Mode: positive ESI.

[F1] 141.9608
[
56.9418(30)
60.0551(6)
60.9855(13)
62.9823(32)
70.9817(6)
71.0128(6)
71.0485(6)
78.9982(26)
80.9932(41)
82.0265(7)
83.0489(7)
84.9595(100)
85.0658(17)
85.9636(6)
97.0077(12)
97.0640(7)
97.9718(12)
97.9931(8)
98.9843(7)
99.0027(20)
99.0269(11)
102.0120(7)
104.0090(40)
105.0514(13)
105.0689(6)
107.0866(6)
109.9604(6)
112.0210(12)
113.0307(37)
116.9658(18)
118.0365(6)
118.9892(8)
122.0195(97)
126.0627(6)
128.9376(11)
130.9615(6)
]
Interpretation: Unassigned. RT 227 s.

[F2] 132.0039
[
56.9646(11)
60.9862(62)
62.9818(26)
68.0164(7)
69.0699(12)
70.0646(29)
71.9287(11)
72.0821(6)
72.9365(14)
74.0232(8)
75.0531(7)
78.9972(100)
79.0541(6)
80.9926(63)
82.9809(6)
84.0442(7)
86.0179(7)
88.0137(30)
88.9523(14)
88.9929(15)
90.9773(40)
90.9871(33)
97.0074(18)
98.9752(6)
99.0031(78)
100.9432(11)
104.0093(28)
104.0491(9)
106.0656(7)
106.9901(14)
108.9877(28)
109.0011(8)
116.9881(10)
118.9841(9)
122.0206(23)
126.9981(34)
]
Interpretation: Reads as metal adduct ion. This scan alone may not settle the call. Estimated probability 0.73. RT 227 s.

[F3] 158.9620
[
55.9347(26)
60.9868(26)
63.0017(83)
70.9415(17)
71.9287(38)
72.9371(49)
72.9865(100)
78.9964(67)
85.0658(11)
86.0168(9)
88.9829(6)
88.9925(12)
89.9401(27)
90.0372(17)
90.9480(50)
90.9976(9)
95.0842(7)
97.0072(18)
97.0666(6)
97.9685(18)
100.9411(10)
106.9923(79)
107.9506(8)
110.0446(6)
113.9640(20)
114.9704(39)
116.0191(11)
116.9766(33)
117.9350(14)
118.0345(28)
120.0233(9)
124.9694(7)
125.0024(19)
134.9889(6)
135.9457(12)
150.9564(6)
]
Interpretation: Reads as inorganic or metal-containing ion. Estimated probability 0.80. RT 227 s.

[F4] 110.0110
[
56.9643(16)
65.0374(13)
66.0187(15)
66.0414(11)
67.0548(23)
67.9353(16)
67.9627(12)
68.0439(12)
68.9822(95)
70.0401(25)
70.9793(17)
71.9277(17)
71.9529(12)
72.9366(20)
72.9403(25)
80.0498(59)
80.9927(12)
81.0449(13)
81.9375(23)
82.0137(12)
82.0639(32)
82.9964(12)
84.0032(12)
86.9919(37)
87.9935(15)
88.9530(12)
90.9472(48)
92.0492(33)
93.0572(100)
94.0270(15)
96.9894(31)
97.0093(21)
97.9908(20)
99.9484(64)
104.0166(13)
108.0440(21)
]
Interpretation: Neutral losses: C3H6 to 67.9627. RT 231 s.

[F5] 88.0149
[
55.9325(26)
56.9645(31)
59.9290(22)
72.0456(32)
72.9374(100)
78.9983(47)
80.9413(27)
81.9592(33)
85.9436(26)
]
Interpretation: Reads as inorganic or metal-containing ion. Estimated probability 0.65. RT 232 s.

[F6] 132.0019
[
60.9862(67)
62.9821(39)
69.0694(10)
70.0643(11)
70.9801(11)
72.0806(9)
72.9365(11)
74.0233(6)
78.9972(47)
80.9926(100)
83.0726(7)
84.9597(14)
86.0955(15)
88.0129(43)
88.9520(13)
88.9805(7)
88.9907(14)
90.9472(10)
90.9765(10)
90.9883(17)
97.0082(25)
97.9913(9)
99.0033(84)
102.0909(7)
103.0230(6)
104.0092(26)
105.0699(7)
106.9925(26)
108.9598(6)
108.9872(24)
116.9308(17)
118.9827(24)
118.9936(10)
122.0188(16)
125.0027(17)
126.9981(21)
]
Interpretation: Unknown. RT 233 s.

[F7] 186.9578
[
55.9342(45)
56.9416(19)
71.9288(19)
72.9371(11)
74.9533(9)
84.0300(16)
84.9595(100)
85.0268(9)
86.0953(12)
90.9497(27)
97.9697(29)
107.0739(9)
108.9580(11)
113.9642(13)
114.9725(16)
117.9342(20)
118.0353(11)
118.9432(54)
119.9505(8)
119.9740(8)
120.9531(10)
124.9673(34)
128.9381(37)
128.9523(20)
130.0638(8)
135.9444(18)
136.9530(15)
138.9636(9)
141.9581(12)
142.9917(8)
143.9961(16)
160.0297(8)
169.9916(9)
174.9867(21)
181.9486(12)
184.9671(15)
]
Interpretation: Reads as inorganic or metal-containing ion. Estimated probability 0.65. RT 233 s.

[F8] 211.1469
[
60.0435(5) C2H6NO+ (loss of C9H13NO)
70.0649(100) C4H8N+ (loss of C7H11NO2)
72.0444(20) C3H6NO+ (loss of C8H13NO)
72.0796(12)
72.0891(6)
79.0549(8) C6H7+ (loss of C5H12N2O2)
80.0478(5)
84.0280(6)
84.0816(5) C5H10N+ (loss of C6H9NO2)
84.9594(61)
86.0965(37) C5H12N+ (loss of C6H7NO2)
87.0998(12)
91.0543(8) C7H7+ (loss of C4H12N2O2)
95.0865(5) C7H11+ (loss of C4H8N2O2)
97.9919(9)
98.0597(29) C5H8NO+ (loss of C6H11NO)
100.9900(5)
107.0901(5)
114.0919(34) C6H12NO+ (loss of C5H7NO)
133.0294(8)
133.9678(7)
138.1287(12) C9H16N+ (loss of C2H3NO2)
138.9634(9)
139.9642(5)
154.0733(8)
158.9705(10)
168.9689(5)
169.0578(5)
183.1510(19)
184.9695(13)
186.9644(8)
193.0723(5)
194.1189(8)
195.1147(7)
196.9203(5)
211.1445(95) precursor
]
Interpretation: Tentatively Cyclo(proline-leucine), CC(C)CC1NC(=O)C2CCCN2C1=O or a related isomer (C11H18N2O2, [M+H]+). Class: Carboxylic acids and derivatives. Estimated probability 0.58. RT 240 s.
Ranked candidates for C11H18N2O2 [M+H]+: Cyclo(proline-leucine), CC(C)CC1NC(=O)C2CCCN2C1=O, p=58%; not listed, p=42%

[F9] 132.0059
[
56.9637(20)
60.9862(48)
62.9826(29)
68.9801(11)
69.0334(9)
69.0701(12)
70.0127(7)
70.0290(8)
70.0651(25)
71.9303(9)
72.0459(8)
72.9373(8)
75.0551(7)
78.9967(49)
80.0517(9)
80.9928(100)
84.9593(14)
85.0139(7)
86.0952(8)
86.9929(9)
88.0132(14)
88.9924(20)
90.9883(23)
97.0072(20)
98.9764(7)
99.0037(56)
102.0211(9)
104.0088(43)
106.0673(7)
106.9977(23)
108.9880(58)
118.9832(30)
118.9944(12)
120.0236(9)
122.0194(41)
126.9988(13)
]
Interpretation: Reads as metal adduct ion. Estimated probability 0.74. RT 244 s.

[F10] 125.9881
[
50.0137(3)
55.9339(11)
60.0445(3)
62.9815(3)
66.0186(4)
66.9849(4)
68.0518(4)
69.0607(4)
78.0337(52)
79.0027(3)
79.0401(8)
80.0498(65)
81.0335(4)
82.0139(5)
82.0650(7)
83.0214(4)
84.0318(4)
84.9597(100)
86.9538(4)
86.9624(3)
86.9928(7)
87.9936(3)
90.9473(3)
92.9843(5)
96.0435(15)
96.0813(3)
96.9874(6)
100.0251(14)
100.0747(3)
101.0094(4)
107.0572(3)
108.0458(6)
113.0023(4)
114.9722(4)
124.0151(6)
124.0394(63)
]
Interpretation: Not annotated. RT 245 s.

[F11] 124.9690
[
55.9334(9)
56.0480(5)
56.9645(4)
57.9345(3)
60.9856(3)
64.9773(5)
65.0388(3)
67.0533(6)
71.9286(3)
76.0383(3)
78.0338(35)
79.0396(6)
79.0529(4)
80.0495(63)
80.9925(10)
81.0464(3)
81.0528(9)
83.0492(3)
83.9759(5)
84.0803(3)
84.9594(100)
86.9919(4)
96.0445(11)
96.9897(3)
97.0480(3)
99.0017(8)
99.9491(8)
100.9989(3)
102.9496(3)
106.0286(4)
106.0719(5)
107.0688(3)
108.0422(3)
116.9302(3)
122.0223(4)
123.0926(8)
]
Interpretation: Not annotated. RT 247 s.

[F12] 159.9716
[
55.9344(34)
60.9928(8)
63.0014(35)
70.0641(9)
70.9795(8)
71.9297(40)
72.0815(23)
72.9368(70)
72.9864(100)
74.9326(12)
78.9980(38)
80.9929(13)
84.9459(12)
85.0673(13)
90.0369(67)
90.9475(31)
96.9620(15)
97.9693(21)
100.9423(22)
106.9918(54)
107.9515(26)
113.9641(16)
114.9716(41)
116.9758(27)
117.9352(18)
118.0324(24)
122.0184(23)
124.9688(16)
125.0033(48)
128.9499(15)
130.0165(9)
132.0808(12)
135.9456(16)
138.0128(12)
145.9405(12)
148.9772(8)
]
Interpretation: Neutral losses: CH2O2 to 113.9641. RT 248 s.

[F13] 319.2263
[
82.0261(7)
95.0881(8)
140.1434(56) C9H18N+ (loss of C6H13NO5)
177.0896(7)
188.0912(19) C8H14NO4+ (loss of C7H17NO)
192.1612(6)
197.0609(9)
200.0293(6)
203.0354(6)
205.0367(6)
206.1005(16)
209.0067(6)
213.1465(17)
216.0744(6)
216.0972(6)
219.0187(10)
223.0434(8)
231.0129(7)
231.0995(6)
233.1172(7)
244.1145(6)
244.9655(6)
247.1183(8)
249.8739(7)
256.9439(7)
257.0970(7)
259.0552(9)
276.9116(7)
279.9086(8)
286.9167(11)
296.1185(7)
296.9182(6)
299.1431(6)
301.2129(100) C15H29N2O4+ (loss of H2O)
303.2200(13)
319.2238(56) precursor
]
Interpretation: C15H31N2O5+; most likely C15H30N2O5 as [M+H]+. No structure assigned. This scan alone may not settle the call. Estimated probability 0.73. RT 251 s.
Ranked candidates for C15H30N2O5 [M+H]+: CC1(C)CC(NC(C=O)C(O)C(O)C(O)CO)CC(C)(C)N1 (in silico), p=14%; not listed, p=86%

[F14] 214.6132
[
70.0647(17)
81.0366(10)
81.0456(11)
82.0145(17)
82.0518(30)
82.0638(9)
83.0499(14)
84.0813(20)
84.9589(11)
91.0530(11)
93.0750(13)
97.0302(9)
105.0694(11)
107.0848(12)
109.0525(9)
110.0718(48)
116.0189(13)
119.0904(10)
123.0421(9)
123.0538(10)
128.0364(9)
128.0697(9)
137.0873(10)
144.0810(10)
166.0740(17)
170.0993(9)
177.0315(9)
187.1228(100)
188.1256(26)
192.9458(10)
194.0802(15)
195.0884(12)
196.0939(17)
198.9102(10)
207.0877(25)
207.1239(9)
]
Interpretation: Unassigned. RT 252 s.

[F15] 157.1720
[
55.9341(4)
58.0648(100) C3H8N+ (loss of C6H13N)
59.0686(4)
60.9864(4)
63.0016(14)
67.0541(3)
68.9828(4)
69.0684(2)
70.0645(2)
71.9293(2)
72.0797(2)
72.9370(10)
72.9862(16)
78.9971(6)
82.0141(5)
83.0850(7) C6H11+ (loss of C3H10N2)
84.0808(27) C5H10N+ (loss of C4H11N)
85.0285(2)
85.0673(2)
86.9915(3)
88.9814(2)
89.9408(2)
90.0382(4)
90.9476(4)
100.9445(3)
106.9923(15)
114.9710(5)
115.0886(2)
116.9766(4)
125.0034(5)
125.9584(2)
130.0647(2)
135.9449(3)
140.1433(39) C9H18N+ (loss of NH3)
141.1475(6)
157.1698(8) precursor
]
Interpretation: C9H21N2+; most likely C9H20N2 as [M+H]+. No structure assigned. Estimated probability 0.88. RT 256 s.

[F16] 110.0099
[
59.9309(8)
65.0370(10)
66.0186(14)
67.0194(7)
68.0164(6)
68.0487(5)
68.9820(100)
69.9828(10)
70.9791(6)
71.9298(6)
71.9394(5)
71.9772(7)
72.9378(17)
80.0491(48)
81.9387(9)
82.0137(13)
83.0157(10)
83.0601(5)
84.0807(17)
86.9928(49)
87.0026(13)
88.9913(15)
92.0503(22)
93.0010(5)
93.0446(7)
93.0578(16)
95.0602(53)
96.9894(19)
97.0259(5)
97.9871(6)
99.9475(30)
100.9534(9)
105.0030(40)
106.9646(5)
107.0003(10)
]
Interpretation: Neutral losses: CO to 82.0137, CO2 to 66.0186. RT 259 s.

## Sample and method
Acquired on: maXis
Preparation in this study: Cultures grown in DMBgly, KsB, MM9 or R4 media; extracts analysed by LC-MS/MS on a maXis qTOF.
Run type: medium control
Medium: MM9
Title: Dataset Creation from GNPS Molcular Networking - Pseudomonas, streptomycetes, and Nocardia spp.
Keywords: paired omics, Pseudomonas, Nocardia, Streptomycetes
